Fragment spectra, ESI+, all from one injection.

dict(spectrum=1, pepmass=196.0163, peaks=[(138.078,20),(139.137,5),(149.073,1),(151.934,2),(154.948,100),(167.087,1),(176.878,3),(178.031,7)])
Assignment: Likely inorganic or metal-containing ion. This scan alone may not settle the call. The spectrum may be mixed. Retention 5.2 min. Collision energy 35.

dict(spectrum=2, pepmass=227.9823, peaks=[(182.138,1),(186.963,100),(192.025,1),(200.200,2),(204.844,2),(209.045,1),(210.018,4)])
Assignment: Likely inorganic or metal-containing ion. Retention 5.3 min. Collision energy 35.

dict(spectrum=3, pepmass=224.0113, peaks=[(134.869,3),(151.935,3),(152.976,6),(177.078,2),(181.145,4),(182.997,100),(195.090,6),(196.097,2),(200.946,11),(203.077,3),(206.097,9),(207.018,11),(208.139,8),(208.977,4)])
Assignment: Likely inorganic or metal-containing ion. This scan alone may not settle the call. Retention 5.4 min. Collision energy 35.

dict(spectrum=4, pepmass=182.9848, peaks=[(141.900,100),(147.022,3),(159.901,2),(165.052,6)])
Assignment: Likely inorganic or metal-containing ion. The spectrum may be mixed. Retention 5.5 min. Collision energy 35.

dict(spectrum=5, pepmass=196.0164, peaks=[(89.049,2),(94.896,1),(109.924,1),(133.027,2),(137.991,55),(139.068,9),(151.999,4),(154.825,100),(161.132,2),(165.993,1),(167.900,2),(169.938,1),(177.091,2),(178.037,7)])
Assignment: Likely inorganic or metal-containing ion. This scan alone may not settle the call. Retention 5.7 min. Collision energy 35.

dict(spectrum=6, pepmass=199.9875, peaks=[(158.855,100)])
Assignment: Likely inorganic or metal-containing ion. This scan alone may not settle the call. Retention 5.7 min. Collision energy 35.

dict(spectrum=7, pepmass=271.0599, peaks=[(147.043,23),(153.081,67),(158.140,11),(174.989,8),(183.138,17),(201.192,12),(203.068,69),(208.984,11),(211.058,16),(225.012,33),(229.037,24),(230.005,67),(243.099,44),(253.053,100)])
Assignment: Ion formula probably C15H11O5+. Some main peaks are unassigned, so the spectrum may be mixed. Retention 5.8 min. Collision energy 35.

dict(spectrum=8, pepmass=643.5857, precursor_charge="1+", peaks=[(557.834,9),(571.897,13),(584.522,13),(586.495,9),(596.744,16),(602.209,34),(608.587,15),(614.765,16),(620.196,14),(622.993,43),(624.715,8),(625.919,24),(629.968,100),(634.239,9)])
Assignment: Likely inorganic or metal-containing ion. Retention 5.9 min. Collision energy 35.

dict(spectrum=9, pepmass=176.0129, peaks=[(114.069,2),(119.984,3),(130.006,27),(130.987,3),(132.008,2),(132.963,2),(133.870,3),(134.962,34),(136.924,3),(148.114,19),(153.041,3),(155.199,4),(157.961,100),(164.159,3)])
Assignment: Likely inorganic or metal-containing ion. Retention 6.1 min. Collision energy 35.

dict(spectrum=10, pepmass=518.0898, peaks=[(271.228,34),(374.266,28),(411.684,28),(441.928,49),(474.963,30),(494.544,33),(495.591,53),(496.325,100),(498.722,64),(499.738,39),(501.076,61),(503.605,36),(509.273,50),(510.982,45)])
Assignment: Likely inorganic or metal-containing ion. The spectrum may be mixed. Retention 6.2 min. Collision energy 35.

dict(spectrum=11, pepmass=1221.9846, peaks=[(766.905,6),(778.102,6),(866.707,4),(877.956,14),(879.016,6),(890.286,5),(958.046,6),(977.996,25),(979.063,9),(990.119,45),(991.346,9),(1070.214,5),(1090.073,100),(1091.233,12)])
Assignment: Ion formula probably C75H134N2O8P+. Some main peaks are unassigned, so the spectrum may be mixed. Retention 6.3 min. Collision energy 35.

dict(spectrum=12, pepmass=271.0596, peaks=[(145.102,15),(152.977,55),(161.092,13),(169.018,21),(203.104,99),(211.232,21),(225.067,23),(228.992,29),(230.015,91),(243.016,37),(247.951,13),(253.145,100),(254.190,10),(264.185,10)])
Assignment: Ion formula probably C15H11O5+. This scan alone may not settle the call. Some main peaks are unassigned, so the spectrum may be mixed. Retention 6.4 min. Collision energy 35.

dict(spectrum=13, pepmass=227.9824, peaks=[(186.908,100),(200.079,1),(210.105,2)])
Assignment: Likely inorganic or metal-containing ion. This scan alone may not settle the call. Retention 6.5 min. Collision energy 35.

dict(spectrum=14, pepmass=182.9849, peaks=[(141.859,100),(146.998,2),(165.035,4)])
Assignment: Likely inorganic or metal-containing ion. This scan alone may not settle the call. The spectrum may be mixed. Retention 6.6 min. Collision energy 35.

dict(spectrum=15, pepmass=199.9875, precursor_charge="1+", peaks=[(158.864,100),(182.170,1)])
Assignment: Likely inorganic or metal-containing ion. This scan alone may not settle the call. Retention 7.0 min. Collision energy 35.

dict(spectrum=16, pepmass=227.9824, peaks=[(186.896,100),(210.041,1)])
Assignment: Likely inorganic or metal-containing ion. This scan alone may not settle the call. Retention 7.1 min. Collision energy 35.

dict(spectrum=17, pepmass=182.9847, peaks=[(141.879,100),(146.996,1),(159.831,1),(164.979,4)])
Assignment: Likely inorganic or metal-containing ion. This scan alone may not settle the call. Retention 7.2 min. Collision energy 35.

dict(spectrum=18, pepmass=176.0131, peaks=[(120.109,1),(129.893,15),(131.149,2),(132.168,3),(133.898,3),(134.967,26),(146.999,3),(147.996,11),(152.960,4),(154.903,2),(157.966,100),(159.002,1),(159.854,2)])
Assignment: Likely inorganic or metal-containing ion. Retention 7.3 min. Collision energy 35.

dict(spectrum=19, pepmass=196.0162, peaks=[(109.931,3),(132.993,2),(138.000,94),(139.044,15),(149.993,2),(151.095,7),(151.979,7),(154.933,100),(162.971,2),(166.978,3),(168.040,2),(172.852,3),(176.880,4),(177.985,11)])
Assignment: Likely inorganic or metal-containing ion. Retention 7.5 min. Collision energy 35.

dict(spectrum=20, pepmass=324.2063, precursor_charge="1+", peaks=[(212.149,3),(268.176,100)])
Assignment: Ion formula probably C20H26N3O+. This scan alone may not settle the call. Some main peaks are unassigned, so the spectrum may be mixed. Retention 7.6 min. Collision energy 35.

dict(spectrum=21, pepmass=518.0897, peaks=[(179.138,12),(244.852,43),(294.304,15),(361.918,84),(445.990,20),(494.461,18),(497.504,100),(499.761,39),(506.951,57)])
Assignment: Likely inorganic or metal-containing ion. The spectrum may be mixed. Retention 7.6 min. Collision energy 35.

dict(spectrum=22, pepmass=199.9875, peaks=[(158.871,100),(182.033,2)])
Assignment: Likely inorganic or metal-containing ion. This scan alone may not settle the call. Retention 7.6 min. Collision energy 35.

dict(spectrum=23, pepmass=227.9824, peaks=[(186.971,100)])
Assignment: Likely inorganic or metal-containing ion. This scan alone may not settle the call. Retention 7.7 min. Collision energy 35.

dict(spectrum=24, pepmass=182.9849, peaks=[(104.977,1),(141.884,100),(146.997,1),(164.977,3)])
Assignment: Likely inorganic or metal-containing ion. This scan alone may not settle the call. The spectrum may be mixed. Retention 7.8 min. Collision energy 35.

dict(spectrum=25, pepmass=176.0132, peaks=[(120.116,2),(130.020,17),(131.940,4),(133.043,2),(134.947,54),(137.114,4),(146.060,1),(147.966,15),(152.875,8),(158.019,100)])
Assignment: Likely inorganic or metal-containing ion. This scan alone may not settle the call. Retention 7.9 min. Collision energy 35.

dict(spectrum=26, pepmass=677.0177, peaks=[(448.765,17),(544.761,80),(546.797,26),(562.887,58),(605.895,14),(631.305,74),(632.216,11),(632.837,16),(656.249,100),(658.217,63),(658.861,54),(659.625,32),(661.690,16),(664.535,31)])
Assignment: Likely inorganic or metal-containing ion. Retention 8.1 min. Collision energy 35.

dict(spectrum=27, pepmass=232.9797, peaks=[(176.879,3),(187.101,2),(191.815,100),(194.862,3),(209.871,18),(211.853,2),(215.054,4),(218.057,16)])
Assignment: Likely inorganic or metal-containing ion. Retention 8.2 min. Collision energy 35.

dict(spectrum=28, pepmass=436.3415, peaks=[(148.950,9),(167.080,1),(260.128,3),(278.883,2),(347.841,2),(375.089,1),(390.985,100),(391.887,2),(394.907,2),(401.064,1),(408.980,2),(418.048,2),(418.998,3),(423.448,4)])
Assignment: Ion formula probably C26H46NO4+. Some main peaks are unassigned, so the spectrum may be mixed. Retention 8.3 min. Collision energy 35.

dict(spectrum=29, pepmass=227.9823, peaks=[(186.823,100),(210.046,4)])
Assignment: Likely inorganic or metal-containing ion. This scan alone may not settle the call. Retention 8.3 min. Collision energy 35.

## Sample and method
Listed for the study as a whole: Petroselinum crispum, blank sample
Instrument: LTQ-FT (Thermo Fisher Scientific)
Sample metadata: treatment: cultivation shelf grown; organism: Petroselinum crispum; tissue: shoot; cultivar: Paramount
Project: LC-MS analysis of parsley
Accession: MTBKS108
